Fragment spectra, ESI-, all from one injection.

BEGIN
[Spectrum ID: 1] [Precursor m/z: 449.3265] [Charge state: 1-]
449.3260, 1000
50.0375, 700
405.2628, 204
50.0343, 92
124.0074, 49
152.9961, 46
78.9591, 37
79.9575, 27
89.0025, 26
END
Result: The ion is C27H45O5-. Another ion of the same compound would help confirm this. tR 336 s. CE 30.

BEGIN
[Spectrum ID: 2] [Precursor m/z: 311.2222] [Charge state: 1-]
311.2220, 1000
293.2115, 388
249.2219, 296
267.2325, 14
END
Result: A weak lead: FA 18:2;O2, C18H32O4, [M-H]-. Estimated probability 0.50. tR 336 s. CE 30.
Fragment ions: 249.2219 C17H29O- (loss of CH2O3); 293.2115 C18H29O3- (loss of H2O); 311.2220 precursor

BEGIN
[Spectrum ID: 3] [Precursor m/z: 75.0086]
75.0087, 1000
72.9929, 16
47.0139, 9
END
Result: The ion is C2H3O3-. A better scan would help confirm this. tR 337 s. CE 30.

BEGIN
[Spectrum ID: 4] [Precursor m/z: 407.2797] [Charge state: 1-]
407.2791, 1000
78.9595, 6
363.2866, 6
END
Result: Tentative composition C24H39O5-. A better scan would help confirm this. tR 337 s. CE 30.

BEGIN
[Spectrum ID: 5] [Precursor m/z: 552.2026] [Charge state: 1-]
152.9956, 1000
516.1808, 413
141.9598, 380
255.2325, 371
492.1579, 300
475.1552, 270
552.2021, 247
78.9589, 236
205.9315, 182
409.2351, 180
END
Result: Losses from the precursor: 2 H2O to 516.1808. Candidate ion formulas, none certain: C23H39NO10PS- (77% of fragment height). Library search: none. tR 339 s. CE 30.

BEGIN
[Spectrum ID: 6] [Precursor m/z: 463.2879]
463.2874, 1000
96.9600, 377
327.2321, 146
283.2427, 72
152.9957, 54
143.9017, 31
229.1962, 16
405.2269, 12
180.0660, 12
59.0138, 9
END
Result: Tentative composition C27H43O4S-. Estimated probability 0.67. tR 339 s. CE 30.
Fragment ions: 96.9600 HO4S-; 229.1962 C17H25-; 283.2427 C21H31-; 327.2321 C22H31O2-; 463.2874 precursor
Structure candidates for C27H44O4S [M-H]-, most likely first: CC(C)=CCCC(C)C1CCC2C3=CCC4CC(OS(=O)(=O)O)CCC4(C)C3CCC21C (0.27); Vitamin D3 sulfoconjugate, C=C1CCC(OS(=O)(=O)O)CC1=CC=C1CCCC2(C)C1CCC2C(C)CCCC(C)C (0.06); other (0.67)

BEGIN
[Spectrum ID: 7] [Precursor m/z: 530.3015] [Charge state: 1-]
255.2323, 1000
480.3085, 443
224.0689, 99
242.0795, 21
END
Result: Likely the lipid LPC 16:0 (C24H50NO7P, [M+Cl]-). Estimated probability 0.85. tR 340 s. CE 30.
Fragment ions: 255.2323 C16H31O2-

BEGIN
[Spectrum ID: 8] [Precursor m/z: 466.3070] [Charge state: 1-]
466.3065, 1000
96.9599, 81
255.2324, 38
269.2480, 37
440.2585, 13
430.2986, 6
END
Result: [M-H]- of C27H46O4S: cholesterol sulfate, CC(C)CCCC(C)C1CCC2C3CC=C4CC(OS(=O)(=O)O)CCC4(C)C3CCC12C, or an isomer much like it. Class: Steroids and steroid derivatives. What was isolated is the M+1 isotope of that ion. Estimated probability 0.90. tR 343 s. CE 30.

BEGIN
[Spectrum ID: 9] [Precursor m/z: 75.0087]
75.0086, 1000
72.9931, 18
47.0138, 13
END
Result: The ion is C2H3O3-. A better scan would help confirm this. tR 343 s. CE 30.

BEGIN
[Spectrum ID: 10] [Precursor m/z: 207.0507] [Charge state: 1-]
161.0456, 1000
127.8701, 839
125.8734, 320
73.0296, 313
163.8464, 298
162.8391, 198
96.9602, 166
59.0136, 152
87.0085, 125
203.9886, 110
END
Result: The ion is C7H11O7-. Some main peaks are unassigned, so the spectrum may be mixed. tR 345 s. CE 30.

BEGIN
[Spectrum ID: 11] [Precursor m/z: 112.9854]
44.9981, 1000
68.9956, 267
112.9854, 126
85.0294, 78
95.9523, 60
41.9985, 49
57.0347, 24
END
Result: The ion is C2F3O2-. Some main peaks are unassigned, so the spectrum may be mixed. tR 345 s. CE 30.

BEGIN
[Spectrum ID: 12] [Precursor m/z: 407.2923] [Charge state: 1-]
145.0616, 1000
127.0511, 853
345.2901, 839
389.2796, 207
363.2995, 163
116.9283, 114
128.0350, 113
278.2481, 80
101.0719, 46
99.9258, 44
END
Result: Formula: undetermined. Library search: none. tR 346 s. CE 30.

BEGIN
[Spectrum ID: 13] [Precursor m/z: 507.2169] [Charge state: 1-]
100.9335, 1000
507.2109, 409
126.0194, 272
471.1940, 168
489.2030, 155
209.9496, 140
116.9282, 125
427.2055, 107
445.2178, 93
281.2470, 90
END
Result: Formula: undetermined. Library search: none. tR 346 s. CE 30.

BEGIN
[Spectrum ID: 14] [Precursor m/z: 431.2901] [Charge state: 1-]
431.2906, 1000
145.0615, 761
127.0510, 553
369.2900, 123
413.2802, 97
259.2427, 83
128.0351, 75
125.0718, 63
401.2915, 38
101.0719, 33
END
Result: Likely the lipid FA 20:4 amide of glutamine (C25H40N2O4, [M-H]-). Estimated probability 0.70. tR 346 s. CE 30.
Fragment ions: 101.0719 C4H9N2O-; 125.0718 C6H9N2O-; 127.0510 C5H7N2O2-; 128.0351 C5H6NO3-; 145.0615 C5H9N2O3-; 259.2427 C19H31-; 369.2900 C24H37N2O- (loss of CH2O3); 413.2802 C25H37N2O3- (loss of H2O); 431.2906 precursor

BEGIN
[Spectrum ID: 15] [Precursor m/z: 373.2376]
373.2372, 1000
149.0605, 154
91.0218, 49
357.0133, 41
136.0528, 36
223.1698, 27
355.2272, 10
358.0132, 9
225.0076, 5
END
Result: Tentatively CC(=CCCC1(C)CCc2cc(O)c(C)c(C)c2O1)CCCC(C)C(=O)O (C23H34O4, [M-H]-). Estimated probability 0.53. tR 347 s. CE 30.
Fragment ions: 136.0528 C8H8O2-•; 149.0605 C9H9O2-; 223.1698 C14H23O2-; 355.2272 C23H31O3- (loss of H2O); 373.2372 precursor
Structure candidates for C23H34O4 [M-H]-, most likely first: CC(=CCCC1(C)CCc2cc(O)c(C)c(C)c2O1)CCCC(C)C(=O)O (0.53); other (0.47)

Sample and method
Organism or sample type: Mus musculus
Acquired on: Thermo Orbitrap Exploris 120
Study design: Young mice were gavaged with sodium fluoride at low or high dose or with saline for 8 weeks to test how fluoride affects the intestinal barrier and gut microbiota. Ileal contents were profiled by untargeted metabolomics to link metabolite changes to barrier and cytoskeleton effects.
Extract: 80% methanol-water
Material: ileal contents
Treatment: saline control (gavage)
Dose: 0 mg/kg
Time: 8 weeks
Strain: C57BL/6J
Project: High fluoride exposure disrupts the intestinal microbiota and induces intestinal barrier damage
